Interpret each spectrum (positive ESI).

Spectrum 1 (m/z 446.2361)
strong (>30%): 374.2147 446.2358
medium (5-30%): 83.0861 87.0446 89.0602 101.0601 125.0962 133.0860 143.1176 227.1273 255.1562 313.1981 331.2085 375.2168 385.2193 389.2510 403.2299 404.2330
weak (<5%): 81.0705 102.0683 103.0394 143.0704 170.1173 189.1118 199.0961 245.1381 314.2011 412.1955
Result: Low-mass fragments fit 125.0962 C8H13O+, 103.0394 C4H7O3+, 101.0601 C5H9O2+, 89.0602 C4H9O2+, 87.0446 C4H7O2+, 83.0861 C6H11+, 81.0705 C6H9+. Commonly read as 89.0602 (polyethylene glycol unit), though other structures fit. No confident formula. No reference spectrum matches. RT 3.4 min.

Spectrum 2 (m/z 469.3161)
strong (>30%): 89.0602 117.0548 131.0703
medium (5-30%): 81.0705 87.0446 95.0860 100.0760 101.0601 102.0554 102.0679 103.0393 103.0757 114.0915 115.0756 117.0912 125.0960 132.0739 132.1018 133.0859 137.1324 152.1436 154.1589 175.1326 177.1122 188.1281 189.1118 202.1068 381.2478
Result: Low-mass fragments fit 154.1589 C10H20N+, 152.1436 C10H18N+, 137.1324 C10H17+, 117.0912 C6H13O2+, 117.0548 C5H9O3+, 115.0756 C6H11O2+, 114.0915 C6H12NO+, 103.0757 C5H11O2+, 103.0393 C4H7O3+, 102.0554 C4H8NO2+, 101.0601 C5H9O2+, 100.0760 C5H10NO+, 95.0860 C7H11+, 89.0602 C4H9O2+, 87.0446 C4H7O2+, 81.0705 C6H9+. Commonly read as 89.0602 (polyethylene glycol unit), though other structures fit. No confident formula. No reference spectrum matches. RT 3.5 min.

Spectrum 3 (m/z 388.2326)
strong (>30%): 182.1175 [C10H16NO2+] 196.1331 [C11H18NO2+] 200.1280 [C10H18NO3+] 214.1436 [C11H20NO3+]
medium (5-30%): 81.0704 [C6H9+] 83.0861 [C6H11+] 89.0602 [C4H9O2+] 95.0859 [C7H11+] 101.0600 [C5H9O2+] 137.1324 [C10H17+] 183.1206 197.1364 201.1119 [C10H17O4+] 201.1312 215.1471 370.2222 [C19H32NO6+] 388.2365 [precursor]
weak (<5%): 171.1129 215.1275 [C11H19O4+] 218.1386 [C10H20NO4+] 228.1590 [C12H22NO3+] 232.1542 [C11H22NO4+]
Result: Best ion formula, uncertain: C19H34NO7+. The call may need more than this one scan. RT 3.4 min.

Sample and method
Listed for the study as a whole: Homo sapiens, environmental samples
Acquired on: Orbitrap (Q-Exactive)
Study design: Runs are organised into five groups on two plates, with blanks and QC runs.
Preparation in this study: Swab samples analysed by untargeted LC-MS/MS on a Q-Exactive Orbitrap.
Material: swab
MassIVE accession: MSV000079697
